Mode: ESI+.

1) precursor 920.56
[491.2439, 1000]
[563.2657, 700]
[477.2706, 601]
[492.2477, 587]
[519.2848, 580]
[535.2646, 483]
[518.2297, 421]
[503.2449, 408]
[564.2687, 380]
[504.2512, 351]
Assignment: Ion formula probably C55H75N4O8+. What was isolated is the M+1 isotope of that ion. (p = 0.66). Observed at 10.6 min.

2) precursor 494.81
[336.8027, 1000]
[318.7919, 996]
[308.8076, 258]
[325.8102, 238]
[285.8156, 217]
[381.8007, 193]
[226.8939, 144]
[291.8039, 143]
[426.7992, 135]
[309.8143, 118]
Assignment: Reads as inorganic or metal-containing ion. (p = 0.80). Observed at 10.7 min.

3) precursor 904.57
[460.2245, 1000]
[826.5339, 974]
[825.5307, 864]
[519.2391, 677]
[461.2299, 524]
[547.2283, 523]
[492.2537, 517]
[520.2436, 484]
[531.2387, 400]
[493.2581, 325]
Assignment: Likely formula C55H74N4O7 ([M+H]+, ion C55H75N4O7+). Class: Tetrapyrroles and derivatives. What was isolated is the M+1 isotope of that ion. (p = 0.79). Observed at 10.7 min.

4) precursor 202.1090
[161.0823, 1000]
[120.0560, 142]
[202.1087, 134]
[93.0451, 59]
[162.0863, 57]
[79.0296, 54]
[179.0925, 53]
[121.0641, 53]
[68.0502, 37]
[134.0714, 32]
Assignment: Small ions: 161.0823 C8H9N4+, 120.0560 C6H6N3+, 93.0451 C5H5N2+, 79.0296 C4H3N2+. Observed at 10.7 min.

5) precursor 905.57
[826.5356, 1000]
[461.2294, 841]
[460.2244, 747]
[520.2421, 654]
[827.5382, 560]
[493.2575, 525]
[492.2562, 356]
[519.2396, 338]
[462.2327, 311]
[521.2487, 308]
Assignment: Likely formula C55H74N4O7 ([M+H]+, ion C55H75N4O7+). Class: Tetrapyrroles and derivatives. What was isolated is the M+2 isotope of that ion. (p = 0.81). Observed at 10.7 min.

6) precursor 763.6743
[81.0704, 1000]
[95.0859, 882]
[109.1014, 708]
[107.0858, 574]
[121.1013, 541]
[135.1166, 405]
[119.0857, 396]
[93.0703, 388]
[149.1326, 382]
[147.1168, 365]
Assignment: Small ions: 149.1326 C11H17+, 135.1166 C10H15+, 119.0857 C9H11+, 109.1014 C8H13+, 107.0858 C8H11+, 95.0859 C7H11+, 93.0703 C7H9+, 81.0704 C6H9+. Observed at 10.7 min.

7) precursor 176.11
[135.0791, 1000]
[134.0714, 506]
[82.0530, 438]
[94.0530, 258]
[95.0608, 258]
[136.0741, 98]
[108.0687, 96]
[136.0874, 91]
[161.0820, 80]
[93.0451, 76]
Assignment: No annotation. Observed at 10.7 min.

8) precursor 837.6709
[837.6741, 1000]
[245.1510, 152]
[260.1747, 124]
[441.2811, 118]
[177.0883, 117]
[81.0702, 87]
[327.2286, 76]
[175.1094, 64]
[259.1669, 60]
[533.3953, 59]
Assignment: Small ions: 81.0702 C6H9+. Observed at 10.8 min.

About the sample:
Organism or sample type: Euphorbiaceae
Acquired on: Q-Exactive Plus
Preparation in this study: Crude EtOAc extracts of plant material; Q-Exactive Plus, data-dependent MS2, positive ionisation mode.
Extract: ethyl acetate
Method: Q-Exactive Plus, ddMS2, positive mode
Setting: New Caledonia
Material: plant crude extract
Project: New Caledonian Euphorbiaceae part1
Accession: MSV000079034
